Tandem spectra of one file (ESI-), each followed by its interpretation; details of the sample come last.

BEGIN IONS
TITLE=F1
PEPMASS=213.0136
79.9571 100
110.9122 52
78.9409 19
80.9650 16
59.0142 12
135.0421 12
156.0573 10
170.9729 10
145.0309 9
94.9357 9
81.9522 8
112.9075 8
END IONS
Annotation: Reads as inorganic or metal-containing ion.

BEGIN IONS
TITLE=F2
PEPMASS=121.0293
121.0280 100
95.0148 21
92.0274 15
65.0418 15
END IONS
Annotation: C7H5O2-; most likely C7H6O2 as [M-H]-. No structure assigned.

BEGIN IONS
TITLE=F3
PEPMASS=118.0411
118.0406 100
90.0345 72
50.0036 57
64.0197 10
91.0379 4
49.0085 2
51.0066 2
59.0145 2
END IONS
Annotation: Best structure, with high confidence: Benzotriazole, c1ccc2n[nH]nc2c1 (C6H5N3, [M-H]-).

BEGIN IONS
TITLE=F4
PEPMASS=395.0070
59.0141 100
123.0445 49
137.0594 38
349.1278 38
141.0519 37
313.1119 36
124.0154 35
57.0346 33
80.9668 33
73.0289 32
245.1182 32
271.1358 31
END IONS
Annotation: Tentatively Sucralose, OCC1OC(OC2(CCl)OC(CCl)C(O)C2O)C(O)C(O)C1Cl or a related isomer (C12H19Cl3O8, [M-H]-).
Peak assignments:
  137.0594 C8H9O2-
  124.0154 C6H4O3-•
  123.0445 C7H7O2-
  73.0289 C3H5O2-
  59.0141 C2H3O2-
  57.0346 C3H5O-
Possible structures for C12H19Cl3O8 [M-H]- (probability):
  Sucralose, OCC1OC(OC2(CCl)OC(CCl)C(O)C2O)C(O)C(O)C1Cl (0.39)
  other (0.61)

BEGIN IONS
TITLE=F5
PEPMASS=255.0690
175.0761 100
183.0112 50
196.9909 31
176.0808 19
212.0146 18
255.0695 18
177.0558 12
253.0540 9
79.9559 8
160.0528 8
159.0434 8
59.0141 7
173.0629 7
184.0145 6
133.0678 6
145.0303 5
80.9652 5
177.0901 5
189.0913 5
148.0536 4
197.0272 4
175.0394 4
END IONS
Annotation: Tentative composition C12H15O4S-.
Peak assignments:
  255.0695 C12H15O4S- precursor
  212.0146 C9H8O4S-•
  196.9909 C8H5O4S- loss of C4H10
  189.0913 C12H13O2- loss of H2O2S
  183.0112 C8H7O3S- loss of C4H8O
  177.0558 C10H9O3- loss of C2H6OS
  175.0761 C11H11O2- loss of CH4O2S
  173.0629 C8H13O2S- loss of C4H2O2
  80.9652 HO3S- loss of C12H14O
  59.0141 C2H3O2- loss of C10H12O2S

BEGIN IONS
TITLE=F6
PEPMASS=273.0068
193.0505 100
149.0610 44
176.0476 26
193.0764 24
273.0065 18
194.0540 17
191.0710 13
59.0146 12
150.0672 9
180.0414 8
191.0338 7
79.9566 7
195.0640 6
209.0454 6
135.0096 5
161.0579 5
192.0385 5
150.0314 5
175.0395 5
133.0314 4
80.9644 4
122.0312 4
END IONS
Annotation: C10H9O7S-; most likely C10H10O7S as [M-H]-. No structure assigned.
Peak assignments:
  273.0065 C10H9O7S- precursor
  209.0454 C10H9O5- loss of O2S
  193.0505 C10H9O4- loss of SO3
  191.0338 C10H7O4- loss of H2O3S
  176.0476 C10H8O3-•
  175.0395 C10H7O3- loss of H2O4S
  149.0610 C9H9O2- loss of CO5S
  80.9644 HO3S- loss of C10H8O4
  59.0146 C2H3O2-
Possible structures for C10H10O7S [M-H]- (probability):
  ferulic acid 4-sulfate, COc1cc(C=CC(=O)O)ccc1OS(=O)(=O)O (0.10)
  other (0.90)

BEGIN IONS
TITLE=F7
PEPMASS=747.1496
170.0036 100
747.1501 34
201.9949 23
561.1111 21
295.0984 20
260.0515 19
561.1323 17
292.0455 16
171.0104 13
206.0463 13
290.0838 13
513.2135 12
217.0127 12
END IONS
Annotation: [M-H]- of C37H36N2O9S3, probably Acid Blue 9, CCN(Cc1cccc(S(=O)(=O)O)c1)c1ccc(C(=C2C=CC(=[N+](CC)Cc3cccc(S(=O)(=O)[O-])c3)C=C2)c2ccccc2S(=O)(=O)O)cc1. Likely class: Benzene and substituted derivatives.
Peak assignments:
  747.1501 C37H35N2O9S3- precursor
  295.0984 C21H13NO-•
  170.0036 C7H6O3S-•
Possible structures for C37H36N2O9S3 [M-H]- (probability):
  Acid Blue 9, CCN(Cc1cccc(S(=O)(=O)O)c1)c1ccc(C(=C2C=CC(=[N+](CC)Cc3cccc(S(=O)(=O)[O-])c3)C=C2)c2ccccc2S(=O)(=O)O)cc1 (0.83)
  C.I. Acid Green 5, CCN(Cc1cccc(S(=O)(=O)O)c1)c1ccc(C(=C2C=CC(=[N+](CC)Cc3cccc(S(=O)(=O)[O-])c3)C=C2)c2ccc(S(=O)(=O)O)cc2)cc1 (0.08)
  other (0.09)

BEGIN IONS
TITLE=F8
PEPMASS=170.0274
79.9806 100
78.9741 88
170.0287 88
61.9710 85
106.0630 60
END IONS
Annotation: [M-H]- of C7H9NO2S; probably p-Toluenesulfonamide, Cc1ccc(S(N)(=O)=O)cc1 or a near isomer. Likely class: Benzene and substituted derivatives.
Possible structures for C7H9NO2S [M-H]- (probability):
  p-Toluenesulfonamide, Cc1ccc(S(N)(=O)=O)cc1 (0.48)
  2-Toluenesulfonamide, Cc1ccccc1S(N)(=O)=O (0.15)
  3-methylbenzenesulfonamide, Cc1cccc(S(N)(=O)=O)c1 (0.05)
  other (0.32)
